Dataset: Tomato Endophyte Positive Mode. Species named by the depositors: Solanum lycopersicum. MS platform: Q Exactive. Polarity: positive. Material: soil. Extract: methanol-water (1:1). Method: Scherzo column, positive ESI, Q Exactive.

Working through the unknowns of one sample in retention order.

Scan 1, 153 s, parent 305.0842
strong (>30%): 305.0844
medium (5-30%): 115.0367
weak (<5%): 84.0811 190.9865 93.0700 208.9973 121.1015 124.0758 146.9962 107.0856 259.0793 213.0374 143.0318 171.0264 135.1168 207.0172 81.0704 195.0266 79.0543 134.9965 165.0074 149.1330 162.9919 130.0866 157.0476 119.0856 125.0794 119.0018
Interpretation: Losses from the precursor: CH2O2 to 259.0793, C6H10O5 to 143.0318. Fragments with one fitting formula: 135.1168 C10H15+, 130.0866 C6H12NO2+, 124.0758 C7H10NO+, 121.1015 C9H13+, 119.0856 C9H11+, 107.0856 C8H11+, 93.0700 C7H9+, 84.0811 C5H10N+, 81.0704 C6H9+, 79.0543 C6H7+. Often a marker: 84.0811 (lysine or pipecolate immonium); isomers are possible. Formula: undetermined. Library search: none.

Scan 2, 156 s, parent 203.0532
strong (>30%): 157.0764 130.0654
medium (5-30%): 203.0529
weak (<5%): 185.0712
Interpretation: Fragments with one fitting formula: 157.0764 C10H9N2+, 130.0654 C9H8N+. Often a marker: 130.0654 (indole methylene); isomers are possible. Formula: undetermined. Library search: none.

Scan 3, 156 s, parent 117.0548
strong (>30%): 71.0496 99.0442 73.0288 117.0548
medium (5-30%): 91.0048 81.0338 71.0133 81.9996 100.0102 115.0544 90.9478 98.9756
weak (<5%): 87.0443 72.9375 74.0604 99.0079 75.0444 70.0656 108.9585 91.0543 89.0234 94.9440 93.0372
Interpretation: Likely formula C5H8O3 ([M+H]+, ion C5H9O3+). (p = 0.82).
Peak assignments: 71.0133 = C3H3O2+ (C2H6O lost) | 71.0496 = C4H7O+ (CH2O2 lost) | 73.0288 = C3H5O2+ (C2H4O lost) | 81.0338 = C5H5O+ (2 H2O lost) | 87.0443 = C4H7O2+ (CH2O lost) | 99.0442 = C5H7O2+ (H2O lost) | 117.0548 = C5H9O3+ (precursor)
